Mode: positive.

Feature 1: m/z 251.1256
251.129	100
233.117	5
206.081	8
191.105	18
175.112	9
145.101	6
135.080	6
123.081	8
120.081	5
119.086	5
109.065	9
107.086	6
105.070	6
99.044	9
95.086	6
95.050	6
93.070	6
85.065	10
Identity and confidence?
Mass differences fit C2H4O2 to 191.105. Low-mass fragments fit 120.081 C8H10N+, 109.065 C7H9O+, 107.086 C8H11+, 99.044 C5H7O2+, 95.086 C7H11+, 95.050 C6H7O+, 93.070 C7H9+, 85.065 C5H9O+. Tentative formulas, best first: C12H20NaO4+ (score 0.10, explains 86%). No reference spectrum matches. Eluted at 136 s.

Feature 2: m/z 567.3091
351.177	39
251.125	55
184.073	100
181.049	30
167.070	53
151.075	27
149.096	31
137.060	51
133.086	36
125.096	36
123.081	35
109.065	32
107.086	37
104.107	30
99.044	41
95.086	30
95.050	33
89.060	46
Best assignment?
Low-mass fragments fit 109.065 C7H9O+, 107.086 C8H11+, 104.107 C5H14NO+, 99.044 C5H7O2+, 95.086 C7H11+, 95.050 C6H7O+, 89.060 C4H9O2+. No confident formula. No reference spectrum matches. Eluted at 225 s.

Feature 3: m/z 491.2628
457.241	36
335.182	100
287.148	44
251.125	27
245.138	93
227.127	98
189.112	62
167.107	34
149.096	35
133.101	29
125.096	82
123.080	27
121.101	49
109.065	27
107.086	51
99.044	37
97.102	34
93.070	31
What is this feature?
Low-mass fragments fit 109.065 C7H9O+, 107.086 C8H11+, 99.044 C5H7O2+, 97.102 C7H13+, 93.070 C7H9+. No confident formula. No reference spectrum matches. Eluted at 247 s.

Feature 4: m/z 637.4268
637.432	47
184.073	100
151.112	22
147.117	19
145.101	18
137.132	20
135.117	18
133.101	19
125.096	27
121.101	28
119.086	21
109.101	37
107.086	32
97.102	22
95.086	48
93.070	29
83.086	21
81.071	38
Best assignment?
Low-mass fragments fit 147.117 C11H15+, 145.101 C11H13+, 137.132 C10H17+, 135.117 C10H15+, 119.086 C9H11+, 109.101 C8H13+, 107.086 C8H11+, 97.102 C7H13+, 95.086 C7H11+, 93.070 C7H9+, 83.086 C6H11+, 81.071 C6H9+. No confident formula. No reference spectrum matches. Eluted at 336 s.

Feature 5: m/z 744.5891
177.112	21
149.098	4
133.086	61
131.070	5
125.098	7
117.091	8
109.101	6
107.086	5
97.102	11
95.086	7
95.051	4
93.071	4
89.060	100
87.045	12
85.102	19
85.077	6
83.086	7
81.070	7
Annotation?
Low-mass fragments fit 117.091 C6H13O2+, 109.101 C8H13+, 107.086 C8H11+, 97.102 C7H13+, 95.086 C7H11+, 89.060 C4H9O2+, 87.045 C4H7O2+, 85.102 C6H13+, 85.077 C4H9N2+, 83.086 C6H11+, 81.070 C6H9+. No confident formula. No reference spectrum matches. Eluted at 360 s.

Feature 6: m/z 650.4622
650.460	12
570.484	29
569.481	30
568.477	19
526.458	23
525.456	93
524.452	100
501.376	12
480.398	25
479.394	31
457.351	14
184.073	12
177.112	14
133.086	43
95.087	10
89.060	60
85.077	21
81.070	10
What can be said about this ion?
Low-mass fragments fit 89.060 C4H9O2+, 85.077 C4H9N2+, 81.070 C6H9+. No confident formula. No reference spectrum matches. Eluted at 364 s.

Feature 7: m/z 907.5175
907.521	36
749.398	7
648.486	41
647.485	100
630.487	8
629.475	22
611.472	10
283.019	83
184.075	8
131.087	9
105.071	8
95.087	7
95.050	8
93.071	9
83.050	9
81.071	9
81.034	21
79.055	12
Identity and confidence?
Low-mass fragments fit 95.087 C7H11+, 81.034 C5H5O+. No confident formula. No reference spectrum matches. Eluted at 468 s.

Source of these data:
Listed for the study as a whole: Homo sapiens, environmental samples
MS platform: Orbitrap (Q-Exactive)
Study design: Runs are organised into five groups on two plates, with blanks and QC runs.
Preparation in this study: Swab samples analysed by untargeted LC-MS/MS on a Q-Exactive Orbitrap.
Run details: material: swab
Repository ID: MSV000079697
